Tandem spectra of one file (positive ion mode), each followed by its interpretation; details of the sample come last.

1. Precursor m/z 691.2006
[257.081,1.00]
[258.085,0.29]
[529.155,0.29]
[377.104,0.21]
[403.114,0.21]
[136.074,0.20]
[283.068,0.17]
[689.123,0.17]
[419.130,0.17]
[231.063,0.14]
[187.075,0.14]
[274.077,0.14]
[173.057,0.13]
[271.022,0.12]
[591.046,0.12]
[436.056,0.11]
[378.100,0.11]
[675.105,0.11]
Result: Ion C36H35O14+, likely [M+H]+ of C36H34O14; structure open. This scan alone may not settle the call. Estimated probability 0.87. Eluted at 3.5 min.
Fragment ions: 187.075: C12H11O2+; 257.081: C15H13O4+; 283.068: C9H15O10+; 377.104: C22H17O6+; 419.130: C28H19O4+
Chance of each structure for C36H34O14 [M+H]+: O=C1CC(c2ccc(O)cc2)Oc2c1c(O)cc(O)c2C1CC(c2ccc(O)cc2)Oc2cc(O)cc(OC3OC(CO)C(O)C(O)C3O)c21 (in silico), p=15%; other, p=85%

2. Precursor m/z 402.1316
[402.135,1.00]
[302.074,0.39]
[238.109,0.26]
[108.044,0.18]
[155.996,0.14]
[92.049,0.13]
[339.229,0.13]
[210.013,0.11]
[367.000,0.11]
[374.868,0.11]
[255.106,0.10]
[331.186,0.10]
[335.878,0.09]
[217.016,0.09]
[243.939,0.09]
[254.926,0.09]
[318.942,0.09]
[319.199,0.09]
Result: Small ions: 92.049 C6H6N+. Eluted at 0.8 min.

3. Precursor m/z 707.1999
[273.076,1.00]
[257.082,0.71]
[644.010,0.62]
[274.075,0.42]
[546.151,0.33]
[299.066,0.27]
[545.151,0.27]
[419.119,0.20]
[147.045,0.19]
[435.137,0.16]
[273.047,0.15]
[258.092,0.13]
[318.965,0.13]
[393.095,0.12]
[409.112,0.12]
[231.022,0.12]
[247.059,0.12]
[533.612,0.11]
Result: Tentative composition C36H35O15+. This scan alone may not settle the call. Estimated probability 0.75. Eluted at 3.3 min.
Fragment ions: 147.045: C9H7O2+; 247.059: C13H11O5+; 257.082: C15H13O4+; 273.047: C7H13O11+; 273.076: C15H13O5+; 393.095: C22H17O7+; 409.112: C19H21O10+; 419.119: C17H23O12+

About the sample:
Sample origin: Homo sapiens
Instrument: impact
Study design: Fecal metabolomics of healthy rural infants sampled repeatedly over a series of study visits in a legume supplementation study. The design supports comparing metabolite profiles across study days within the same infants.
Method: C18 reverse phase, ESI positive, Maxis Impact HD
Clinical group: healthy
Material: feces
Time: day 6
Extract: ethanol-water (9:1)
Dataset: Malawi Legume Study
